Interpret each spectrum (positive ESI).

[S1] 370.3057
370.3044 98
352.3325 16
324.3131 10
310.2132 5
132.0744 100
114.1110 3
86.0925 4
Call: Ion formula C20H40N3O3+; adduct and structure open. A better scan would help confirm this. Some main peaks are unassigned, so the spectrum may be mixed. RT 7.4 min.

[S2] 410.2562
320.2094 2
225.0434 3
207.0323 8 C7H11O5S+
193.0165 10 C6H9O5S+
135.0110 100 C4H7O3S+
120.9953 44 C3H5O3S+
102.9846 38 C3H3O2S+
Call: Best ion formula, uncertain: C19H40NO6S+. RT 7.4 min.
Chance of each structure for C19H36O6S [M+NH4]+: CCCCCCCCCCCCOC(=O)CCS(=O)(=O)CCC(=O)OC (in silico), p=15%; other, p=85%

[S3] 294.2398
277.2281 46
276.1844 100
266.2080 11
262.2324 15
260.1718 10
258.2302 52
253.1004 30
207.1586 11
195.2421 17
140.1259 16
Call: Best ion formula, uncertain: C16H33NNaO2+. Another ion of the same compound would help confirm this. RT 7.3 min.

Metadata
Acquired on: LTQ Velos ETD
Run type: pooled QC
Method: lipidomics LC-MS/MS positive mode
Data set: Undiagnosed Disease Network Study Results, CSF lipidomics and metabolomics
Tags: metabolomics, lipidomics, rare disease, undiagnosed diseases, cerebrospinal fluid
